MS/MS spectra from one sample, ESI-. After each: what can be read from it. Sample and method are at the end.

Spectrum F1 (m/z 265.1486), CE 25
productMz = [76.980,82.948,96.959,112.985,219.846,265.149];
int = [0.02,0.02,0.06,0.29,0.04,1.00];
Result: Best ion formula, uncertain: C12H25O4S-. Observed at 7.5 min.

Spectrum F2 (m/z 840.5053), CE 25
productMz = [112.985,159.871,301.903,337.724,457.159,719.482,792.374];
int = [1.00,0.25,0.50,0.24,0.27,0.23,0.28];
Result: Best ion formula, uncertain: C44H75NO12P-. Another ion of the same compound would help confirm this. Much of the strong signal is not assigned to this ion. Observed at 7.6 min.

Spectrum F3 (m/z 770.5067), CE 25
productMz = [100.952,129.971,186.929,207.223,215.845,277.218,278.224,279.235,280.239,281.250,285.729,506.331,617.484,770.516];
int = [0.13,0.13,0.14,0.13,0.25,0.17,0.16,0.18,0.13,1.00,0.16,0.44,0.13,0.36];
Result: Best ion formula, uncertain: C42H74O10P-. What was isolated is the M+1 isotope of that ion. Observed at 7.6 min.

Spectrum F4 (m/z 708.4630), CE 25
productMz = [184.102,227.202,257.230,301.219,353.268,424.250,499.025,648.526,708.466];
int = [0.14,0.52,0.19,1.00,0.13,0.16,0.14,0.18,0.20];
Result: The ion is C39H67NO8P-. Observed at 7.7 min.

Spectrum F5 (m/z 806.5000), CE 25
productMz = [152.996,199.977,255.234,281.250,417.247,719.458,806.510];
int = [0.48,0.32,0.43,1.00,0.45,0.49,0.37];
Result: Main product ions: 281.250 C18H33O2-, 255.234 C16H31O2-, 152.996 C3H6O5P-. Likely formula C44H74NO10P ([M-H]-, ion C44H73NO10P-). Observed at 7.7 min.

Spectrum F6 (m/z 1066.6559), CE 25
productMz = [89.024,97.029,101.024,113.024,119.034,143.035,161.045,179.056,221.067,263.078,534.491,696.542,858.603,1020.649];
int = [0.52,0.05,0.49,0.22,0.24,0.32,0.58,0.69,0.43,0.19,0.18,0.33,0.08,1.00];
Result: Neutral losses: CH2O2 to 1020.649. Best ion formula, uncertain: C53H96NO20-. Another ion of the same compound would help confirm this. Observed at 7.8 min.

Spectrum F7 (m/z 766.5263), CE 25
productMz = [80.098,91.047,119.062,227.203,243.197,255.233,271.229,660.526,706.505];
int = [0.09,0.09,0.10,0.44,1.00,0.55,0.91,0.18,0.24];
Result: Neutral losses: C2H4O2 to 706.505. Observed at 7.8 min.

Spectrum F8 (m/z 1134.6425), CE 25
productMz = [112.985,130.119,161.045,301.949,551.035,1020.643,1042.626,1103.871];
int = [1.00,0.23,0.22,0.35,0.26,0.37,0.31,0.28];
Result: Best ion formula, uncertain: C54H95F3NO20-. Another ion of the same compound would help confirm this. Observed at 7.8 min.

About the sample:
Source: Homo sapiens
Mass spectrometer: ABI Sciex 6600 TripleTOF
Preparation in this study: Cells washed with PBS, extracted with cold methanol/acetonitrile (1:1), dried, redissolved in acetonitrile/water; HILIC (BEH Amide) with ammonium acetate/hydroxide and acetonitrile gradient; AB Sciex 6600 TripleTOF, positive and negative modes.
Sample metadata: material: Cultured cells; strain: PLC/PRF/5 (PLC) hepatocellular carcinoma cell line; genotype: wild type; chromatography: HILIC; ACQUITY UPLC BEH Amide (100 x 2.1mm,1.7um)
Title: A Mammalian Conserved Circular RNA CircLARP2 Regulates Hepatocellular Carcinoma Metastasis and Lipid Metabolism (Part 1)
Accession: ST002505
